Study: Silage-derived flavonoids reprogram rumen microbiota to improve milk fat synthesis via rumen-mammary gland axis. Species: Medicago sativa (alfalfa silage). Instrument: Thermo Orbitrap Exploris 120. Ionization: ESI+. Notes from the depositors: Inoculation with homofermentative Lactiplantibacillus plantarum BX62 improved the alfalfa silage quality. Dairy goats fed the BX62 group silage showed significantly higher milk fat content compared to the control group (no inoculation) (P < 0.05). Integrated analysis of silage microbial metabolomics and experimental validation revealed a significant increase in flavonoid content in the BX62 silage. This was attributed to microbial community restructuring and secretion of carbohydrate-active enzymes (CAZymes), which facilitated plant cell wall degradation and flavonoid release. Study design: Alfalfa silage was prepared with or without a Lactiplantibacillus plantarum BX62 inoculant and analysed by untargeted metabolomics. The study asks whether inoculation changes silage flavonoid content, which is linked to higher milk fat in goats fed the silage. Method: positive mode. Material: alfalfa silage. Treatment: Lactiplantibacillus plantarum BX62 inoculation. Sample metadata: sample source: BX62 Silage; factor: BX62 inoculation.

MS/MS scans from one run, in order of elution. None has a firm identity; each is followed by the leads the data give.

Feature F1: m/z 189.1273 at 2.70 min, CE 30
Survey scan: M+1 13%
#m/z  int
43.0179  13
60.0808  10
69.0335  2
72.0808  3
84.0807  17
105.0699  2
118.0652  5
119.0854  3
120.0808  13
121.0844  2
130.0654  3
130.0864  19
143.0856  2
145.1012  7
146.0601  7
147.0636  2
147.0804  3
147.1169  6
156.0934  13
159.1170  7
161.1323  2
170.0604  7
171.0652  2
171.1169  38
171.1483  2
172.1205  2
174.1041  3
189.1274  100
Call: Losses from the precursor: H2O to 171.1169, CH2O to 159.1170, C2H2O to 147.1169. By mass alone: 171.1169 C13H15+, 159.1170 C12H15+, 147.1169 C11H15+, 145.1012 C11H13+, 130.0654 C9H8N+, 120.0808 C8H10N+, 119.0854 C9H11+, 118.0652 C8H8N+, 105.0699 C8H9+, 69.0335 C4H5O+, 43.0179 C2H3O+.

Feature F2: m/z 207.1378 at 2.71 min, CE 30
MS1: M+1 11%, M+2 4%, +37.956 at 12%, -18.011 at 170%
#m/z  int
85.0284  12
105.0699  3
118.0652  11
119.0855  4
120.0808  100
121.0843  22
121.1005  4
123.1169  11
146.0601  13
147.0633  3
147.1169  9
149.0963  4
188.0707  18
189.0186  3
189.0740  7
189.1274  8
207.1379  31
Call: By mass alone: 147.1169 C11H15+, 123.1169 C9H15+, 85.0284 C4H5O2+.

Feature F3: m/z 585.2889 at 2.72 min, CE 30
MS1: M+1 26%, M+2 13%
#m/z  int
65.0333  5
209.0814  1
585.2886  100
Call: Composition C24H50KO13+; not identified further. This ion alone may not settle the call.

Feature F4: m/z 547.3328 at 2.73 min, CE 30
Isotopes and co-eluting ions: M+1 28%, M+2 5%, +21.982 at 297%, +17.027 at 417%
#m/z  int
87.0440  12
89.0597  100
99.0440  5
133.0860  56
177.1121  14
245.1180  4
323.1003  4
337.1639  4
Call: [M+H]+ of C24H50O13, probably dodecaethylene glycol, OCCOCCOCCOCCOCCOCCOCCOCCOCCOCCOCCOCCO. Class: Organooxygen compounds.
Candidates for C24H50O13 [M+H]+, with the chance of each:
dodecaethylene glycol, OCCOCCOCCOCCOCCOCCOCCOCCOCCOCCOCCOCCO (0.82)
other (0.18)
Fragment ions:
177.1121 C8H17O4+ from *CCOCCOCCOCCO
133.0860 C6H13O3+ from *CCOCCOCCO
99.0440 C5H7O2+
89.0597 C4H9O2+ from *CCOCCO
87.0440 C4H7O2+

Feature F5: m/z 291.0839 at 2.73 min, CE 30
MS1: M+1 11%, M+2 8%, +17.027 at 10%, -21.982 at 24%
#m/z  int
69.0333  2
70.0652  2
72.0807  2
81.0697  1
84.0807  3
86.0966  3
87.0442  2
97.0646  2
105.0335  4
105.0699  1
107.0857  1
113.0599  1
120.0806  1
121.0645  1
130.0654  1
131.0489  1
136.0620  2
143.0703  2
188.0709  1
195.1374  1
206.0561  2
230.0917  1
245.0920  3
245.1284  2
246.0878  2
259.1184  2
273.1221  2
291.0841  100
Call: By mass alone: 143.0703 C7H11O3+, 136.0620 C5H6N5+, 130.0654 C9H8N+, 120.0806 C8H10N+, 113.0599 C6H9O2+, 107.0857 C8H11+, 105.0699 C8H9+, 97.0646 C6H9O+, 87.0442 C4H7O2+, 86.0966 C5H12N+, 84.0807 C5H10N+, 81.0697 C6H9+, 72.0807 C4H10N+, 70.0652 C4H8N+, 69.0333 C4H5O+.

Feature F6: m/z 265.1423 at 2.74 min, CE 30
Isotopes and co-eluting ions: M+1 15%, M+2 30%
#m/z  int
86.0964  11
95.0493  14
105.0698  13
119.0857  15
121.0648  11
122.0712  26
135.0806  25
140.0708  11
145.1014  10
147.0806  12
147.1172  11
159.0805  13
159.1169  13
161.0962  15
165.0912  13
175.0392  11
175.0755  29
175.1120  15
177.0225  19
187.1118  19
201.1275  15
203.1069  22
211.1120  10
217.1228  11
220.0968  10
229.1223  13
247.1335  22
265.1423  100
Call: Losses from the precursor: 2 H2O to 229.1223, 3 H2O to 211.1120, CH2O2 + H2O to 201.1275, C6H10O4 to 119.0857. By mass alone: 159.1169 C12H15+, 147.1172 C11H15+, 145.1014 C11H13+, 135.0806 C9H11O+, 122.0712 C6H8N3+, 121.0648 C8H9O+, 119.0857 C9H11+, 105.0698 C8H9+, 95.0493 C6H7O+, 86.0964 C5H12N+.

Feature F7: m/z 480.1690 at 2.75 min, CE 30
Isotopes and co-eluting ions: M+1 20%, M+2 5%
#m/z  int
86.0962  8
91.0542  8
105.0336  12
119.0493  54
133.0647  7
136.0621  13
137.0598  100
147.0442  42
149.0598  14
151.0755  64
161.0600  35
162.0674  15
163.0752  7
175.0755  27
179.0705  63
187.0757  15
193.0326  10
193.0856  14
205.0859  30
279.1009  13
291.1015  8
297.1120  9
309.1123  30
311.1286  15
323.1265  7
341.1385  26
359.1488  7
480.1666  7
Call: Best ion formula, uncertain: C23H30NO8S+.
Fragment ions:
480.1666 C23H30NO8S+ (precursor)
359.1488 C20H23O6+
341.1385 C20H21O5+
323.1265 C20H19O4+
311.1286 C19H19O4+
309.1123 C19H17O4+
297.1120 C18H17O4+
279.1009 C18H15O3+
205.0859 C12H13O3+
193.0856 C11H13O3+
193.0326 C10H9O2S+
187.0757 C12H11O2+
179.0705 C10H11O3+
175.0755 C11H11O2+
163.0752 C10H11O2+
162.0674 C10H10O2+•
161.0600 C10H9O2+
151.0755 C9H11O2+
149.0598 C9H9O2+
147.0442 C9H7O2+
137.0598 C8H9O2+
133.0647 C9H9O+
119.0493 C8H7O+
105.0336 C7H5O+
91.0542 C7H7+
86.0962 C5H12N+

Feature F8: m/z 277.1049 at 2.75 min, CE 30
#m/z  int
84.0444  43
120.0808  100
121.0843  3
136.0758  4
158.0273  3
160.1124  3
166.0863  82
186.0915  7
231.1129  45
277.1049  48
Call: By mass alone: 120.0808 C8H10N+, 84.0444 C4H6NO+. The spectrum may be mixed.

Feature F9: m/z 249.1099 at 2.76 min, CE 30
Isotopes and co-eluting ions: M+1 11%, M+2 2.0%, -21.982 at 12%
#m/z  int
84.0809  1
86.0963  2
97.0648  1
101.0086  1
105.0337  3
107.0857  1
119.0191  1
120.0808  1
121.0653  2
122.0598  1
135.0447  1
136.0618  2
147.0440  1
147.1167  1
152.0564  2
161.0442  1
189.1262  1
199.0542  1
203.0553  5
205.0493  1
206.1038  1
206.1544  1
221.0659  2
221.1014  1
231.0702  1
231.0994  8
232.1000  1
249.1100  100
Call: Losses from the precursor: H2O to 231.0994, HNCO to 206.1038. By mass alone: 147.1167 C11H15+, 136.0618 C5H6N5+, 121.0653 C8H9O+, 120.0808 C8H10N+, 107.0857 C8H11+, 97.0648 C6H9O+, 86.0963 C5H12N+, 84.0809 C5H10N+.

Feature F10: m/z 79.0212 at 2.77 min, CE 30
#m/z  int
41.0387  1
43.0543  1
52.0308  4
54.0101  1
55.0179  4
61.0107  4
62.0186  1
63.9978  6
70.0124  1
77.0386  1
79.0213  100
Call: [M+H]+ of C2H6OS, probably Dimethyl sulfoxide, C[S+](C)[O-]. Class: Sulfoxides. The spectrum may be mixed.
Candidates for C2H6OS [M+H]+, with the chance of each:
Dimethyl sulfoxide, C[S+](C)[O-] (0.84)
2-Mercaptoethanol, OCCS (0.09)
other (0.07)
Fragment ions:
79.0213 C2H7OS+ (precursor)
61.0107 C2H5S+

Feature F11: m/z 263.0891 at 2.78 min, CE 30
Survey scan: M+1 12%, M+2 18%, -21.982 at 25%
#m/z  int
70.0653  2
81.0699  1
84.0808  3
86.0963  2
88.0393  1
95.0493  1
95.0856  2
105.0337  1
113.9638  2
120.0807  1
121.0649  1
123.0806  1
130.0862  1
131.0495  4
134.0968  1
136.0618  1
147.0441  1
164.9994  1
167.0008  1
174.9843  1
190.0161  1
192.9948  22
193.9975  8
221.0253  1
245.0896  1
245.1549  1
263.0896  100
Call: By mass alone: 123.0806 C8H11O+, 95.0856 C7H11+, 86.0963 C5H12N+, 84.0808 C5H10N+, 81.0699 C6H9+, 70.0653 C4H8N+.

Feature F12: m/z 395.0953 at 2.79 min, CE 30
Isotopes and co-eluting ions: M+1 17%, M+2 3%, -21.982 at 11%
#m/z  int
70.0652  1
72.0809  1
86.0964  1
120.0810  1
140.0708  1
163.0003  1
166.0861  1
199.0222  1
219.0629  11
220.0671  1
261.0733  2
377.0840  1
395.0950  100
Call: Losses from the precursor: C6H8O6 to 219.0629. By mass alone: 140.0708 C7H10NO2+, 120.0810 C8H10N+, 86.0964 C5H12N+, 70.0652 C4H8N+. Tentative formulas, best first: C17H16N4NaO6+ 0.09.

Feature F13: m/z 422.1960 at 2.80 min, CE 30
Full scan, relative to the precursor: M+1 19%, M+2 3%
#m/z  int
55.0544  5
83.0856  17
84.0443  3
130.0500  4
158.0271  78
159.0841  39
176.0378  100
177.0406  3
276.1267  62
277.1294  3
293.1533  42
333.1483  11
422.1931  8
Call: Ion C17H32N3O7S+, likely [M+H]+ of C17H31N3O7S; structure open.
Fragment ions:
422.1931 C17H32N3O7S+ (precursor)
333.1483 C14H25N2O5S+
293.1533 C12H25N2O4S+
276.1267 C12H22NO4S+
176.0378 C6H10NO3S+
159.0841 C8H15OS+
158.0271 C6H8NO2S+
83.0856 C6H11+
55.0544 C4H7+

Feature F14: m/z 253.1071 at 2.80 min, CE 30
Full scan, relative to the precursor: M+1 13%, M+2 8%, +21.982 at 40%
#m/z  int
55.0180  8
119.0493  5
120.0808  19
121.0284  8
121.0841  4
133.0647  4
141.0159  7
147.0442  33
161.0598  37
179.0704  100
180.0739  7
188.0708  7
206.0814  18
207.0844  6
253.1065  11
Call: Tentative formulas, best first: C13H17O5+ 0.88. If right, neutral C13H16O5, [M+H]+. If C13H17O5+: fragment formulas: 179.0704 C10H11O3+, 161.0598 C10H9O2+, 147.0442 C9H7O2+, 133.0647 C9H9O+, 121.0284 C7H5O2+, 119.0493 C8H7O+, 55.0180 C3H3O+.

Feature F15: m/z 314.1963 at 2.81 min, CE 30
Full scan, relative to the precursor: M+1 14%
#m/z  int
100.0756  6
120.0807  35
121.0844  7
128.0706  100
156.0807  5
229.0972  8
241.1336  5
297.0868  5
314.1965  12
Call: Tentative formulas, best first: C16H28NO5+ 0.85. If right, neutral C16H27NO5, [M+H]+. If C16H28NO5+: assigned ions: 156.0807 C11H10N+, 128.0706 C6H10NO2+, 120.0807 C8H10N+, 100.0756 C5H10NO+.
